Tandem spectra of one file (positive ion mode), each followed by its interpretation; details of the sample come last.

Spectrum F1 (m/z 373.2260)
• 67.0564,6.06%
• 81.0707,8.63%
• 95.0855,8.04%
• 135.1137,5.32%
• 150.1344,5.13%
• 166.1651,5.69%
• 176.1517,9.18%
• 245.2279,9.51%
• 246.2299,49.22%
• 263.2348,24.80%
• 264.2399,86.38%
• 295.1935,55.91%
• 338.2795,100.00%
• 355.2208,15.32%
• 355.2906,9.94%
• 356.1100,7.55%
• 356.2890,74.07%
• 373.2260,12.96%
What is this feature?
Fragments with one fitting formula: 95.0855 C7H11+, 81.0707 C6H9+. Formula: undetermined. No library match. Eluted at 137 s.

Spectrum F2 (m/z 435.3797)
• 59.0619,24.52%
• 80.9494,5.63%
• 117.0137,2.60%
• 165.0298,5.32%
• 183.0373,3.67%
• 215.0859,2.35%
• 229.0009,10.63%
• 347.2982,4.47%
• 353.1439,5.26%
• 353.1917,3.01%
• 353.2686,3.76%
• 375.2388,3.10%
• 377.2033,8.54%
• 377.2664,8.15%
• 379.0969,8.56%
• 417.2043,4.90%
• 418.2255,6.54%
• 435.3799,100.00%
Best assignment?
The ion is C23H51N2O5+. This ion alone may not settle the call. Eluted at 137 s.

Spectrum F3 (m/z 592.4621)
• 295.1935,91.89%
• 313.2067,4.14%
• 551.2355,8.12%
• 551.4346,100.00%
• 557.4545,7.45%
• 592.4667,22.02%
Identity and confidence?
Ranked ion formulas (unconfirmed): C32H66NO6S+ 0.11. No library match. Eluted at 138 s.

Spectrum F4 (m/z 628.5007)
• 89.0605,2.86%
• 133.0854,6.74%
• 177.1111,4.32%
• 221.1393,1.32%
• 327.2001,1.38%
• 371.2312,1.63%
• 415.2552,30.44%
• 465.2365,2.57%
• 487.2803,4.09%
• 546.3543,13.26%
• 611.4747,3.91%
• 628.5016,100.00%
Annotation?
Ion C32H70NO10+, likely [M+NH4]+ of C32H66O10; structure open. Likely class: Organooxygen compounds. Eluted at 138 s.
Ranked candidates for C32H66O10 [M+NH4]+: CCCCCCCCCCCCCCOCCOCCOCCOCCOCCOCCOCCOCCOCCO (0.44) | CCCCCCCCCCCCC(C)OCCOCCOCCOCCOCCOCCOCCOCCOCCO (in silico) (0.03) | not listed (0.53)
Assigned peaks: 628.5016 C32H70NO10+ (precursor) | 611.4747 C32H67O10+ loss of NH3 | 415.2552 C18H39O10+ | 327.2001 C14H31O8+ | 221.1393 C10H21O5+ | 177.1111 C8H17O4+ | 133.0854 C6H13O3+ | 89.0605 C4H9O2+

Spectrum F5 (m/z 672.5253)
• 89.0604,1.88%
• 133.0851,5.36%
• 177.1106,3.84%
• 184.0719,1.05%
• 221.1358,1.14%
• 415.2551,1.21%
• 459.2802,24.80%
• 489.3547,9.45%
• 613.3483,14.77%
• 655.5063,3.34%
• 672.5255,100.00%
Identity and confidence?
Ion C34H74NO11+, likely [M+NH4]+ of C34H70O11; structure open. Likely class: Organooxygen compounds. Eluted at 138 s.
Ranked candidates for C34H70O11 [M+NH4]+: CCCCCCCCCCCCCCOCCOCCOCCOCCOCCOCCOCCOCCOCCOCCO (0.35) | CCCCCCCCCCCCC(C)OCCOCCOCCOCCOCCOCCOCCOCCOCCOCCO (in silico) (0.05) | not listed (0.60)
Assigned peaks: 672.5255 C34H74NO11+ (precursor) | 459.2802 C20H43O11+ | 415.2551 C18H39O10+ | 177.1106 C8H17O4+ | 133.0851 C6H13O3+ | 89.0604 C4H9O2+

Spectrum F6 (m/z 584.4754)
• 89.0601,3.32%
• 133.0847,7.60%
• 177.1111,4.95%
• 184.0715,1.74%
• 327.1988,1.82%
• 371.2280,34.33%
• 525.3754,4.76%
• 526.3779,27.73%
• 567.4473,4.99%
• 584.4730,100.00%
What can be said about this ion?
[M+NH4]+ of C30H62O9; a weak lead is CCCCCCCCCCCCCCOCCOCCOCCOCCOCCOCCOCCOCCO or something close to it. Likely class: Organooxygen compounds. Eluted at 139 s.
Ranked candidates for C30H62O9 [M+NH4]+: CCCCCCCCCCCCCCOCCOCCOCCOCCOCCOCCOCCOCCO (0.39) | CCCCCCCCCCCCC(C)OCCOCCOCCOCCOCCOCCOCCOCCO (in silico) (0.05) | not listed (0.56)
Assigned peaks: 584.4730 C30H66NO9+ (precursor) | 567.4473 C30H63O9+ loss of NH3 | 371.2280 C16H35O9+ | 327.1988 C14H31O8+ | 177.1111 C8H17O4+ | 133.0847 C6H13O3+ | 89.0601 C4H9O2+

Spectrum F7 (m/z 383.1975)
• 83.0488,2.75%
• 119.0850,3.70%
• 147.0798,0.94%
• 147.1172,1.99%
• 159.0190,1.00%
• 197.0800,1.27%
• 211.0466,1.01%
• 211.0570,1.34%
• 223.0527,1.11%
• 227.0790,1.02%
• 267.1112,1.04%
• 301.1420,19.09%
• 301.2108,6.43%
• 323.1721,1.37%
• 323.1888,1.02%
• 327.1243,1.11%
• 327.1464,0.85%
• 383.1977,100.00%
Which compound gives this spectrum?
Fragments with one fitting formula: 147.1172 C11H15+, 119.0850 C9H11+. Formula: undetermined. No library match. Eluted at 141 s.

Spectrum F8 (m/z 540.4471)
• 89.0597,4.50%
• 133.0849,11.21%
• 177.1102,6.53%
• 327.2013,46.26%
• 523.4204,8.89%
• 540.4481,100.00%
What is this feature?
Ion C28H62NO8+, likely [M+NH4]+ of C28H58O8; structure open. Eluted at 142 s.
Ranked candidates for C28H58O8 [M+NH4]+: CCCCCCCCCCCCCCOCCOCCOCCOCCOCCOCCOCCO (0.26) | CCCCCCCCCCCCC(C)OCCOCCOCCOCCOCCOCCOCCO (in silico) (0.06) | not listed (0.68)
Assigned peaks: 540.4481 C28H62NO8+ (precursor) | 523.4204 C28H59O8+ loss of NH3 | 327.2013 C14H31O8+

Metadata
Organism: Mus musculus
Time: 24 weeks of age
Treatment: control diet
Material: plasma
Strain: C57BL/6
Data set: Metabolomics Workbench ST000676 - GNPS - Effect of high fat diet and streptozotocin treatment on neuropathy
